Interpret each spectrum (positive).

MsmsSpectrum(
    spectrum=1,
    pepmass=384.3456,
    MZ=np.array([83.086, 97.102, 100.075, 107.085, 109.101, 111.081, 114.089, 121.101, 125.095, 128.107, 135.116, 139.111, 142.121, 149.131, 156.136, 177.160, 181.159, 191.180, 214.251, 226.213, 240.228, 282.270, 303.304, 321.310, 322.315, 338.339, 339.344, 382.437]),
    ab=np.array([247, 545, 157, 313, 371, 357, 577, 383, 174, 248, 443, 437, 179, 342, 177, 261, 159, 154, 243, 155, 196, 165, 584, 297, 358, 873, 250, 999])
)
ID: C23H46NO3+; most likely C23H45NO3 as [M+H]+. No structure assigned. Elutes at 8.8 min.
Chance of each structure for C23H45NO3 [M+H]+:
  23-amino-23-oxotricosanoic acid, NC(=O)CCCCCCCCCCCCCCCCCCCCCC(=O)O (10%)
  other (90%)
Peak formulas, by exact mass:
  338.339 C22H44NO+ loss of CH2O2
  303.304 C22H39+ loss of CH7NO3
  214.251 C14H32N+ loss of C9H14O3
  191.180 C14H23+ loss of C9H23NO3
  181.159 C12H21O+
  149.131 C11H17+
  142.121 C8H16NO+
  139.111 C9H15O+
  135.116 C10H15+
  128.107 C7H14NO+
  125.095 C8H13O+
  121.101 C9H13+
  111.081 C7H11O+
  109.101 C8H13+
  107.085 C8H11+
  100.075 C5H10NO+
  97.102 C7H13+
  83.086 C6H11+

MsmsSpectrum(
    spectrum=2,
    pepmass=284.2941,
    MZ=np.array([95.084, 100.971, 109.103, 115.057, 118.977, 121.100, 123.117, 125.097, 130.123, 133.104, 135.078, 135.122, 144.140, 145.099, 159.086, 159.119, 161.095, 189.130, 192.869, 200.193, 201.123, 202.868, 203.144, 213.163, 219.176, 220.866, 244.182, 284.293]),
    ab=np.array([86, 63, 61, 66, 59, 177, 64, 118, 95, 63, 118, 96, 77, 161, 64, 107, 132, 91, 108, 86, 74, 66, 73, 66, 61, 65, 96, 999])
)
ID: Ion formula probably C18H38NO+. Elutes at 8.8 min.

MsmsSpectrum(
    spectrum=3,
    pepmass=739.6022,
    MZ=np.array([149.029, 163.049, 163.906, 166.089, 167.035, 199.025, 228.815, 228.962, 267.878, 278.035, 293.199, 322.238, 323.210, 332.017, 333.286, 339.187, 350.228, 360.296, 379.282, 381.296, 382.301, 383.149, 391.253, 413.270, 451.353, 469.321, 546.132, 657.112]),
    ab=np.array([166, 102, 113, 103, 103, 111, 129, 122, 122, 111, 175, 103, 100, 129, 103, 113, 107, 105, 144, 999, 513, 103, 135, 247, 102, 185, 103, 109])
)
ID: Ion formula probably C42H84NaO8+. This scan alone may not settle the call. Much of the strong signal is not assigned to this ion. Elutes at 8.8 min.

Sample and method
Acquired on: maXis
Run details: run type: blank
Data set: Cave Bacteria Metabolic Profiling
Accession: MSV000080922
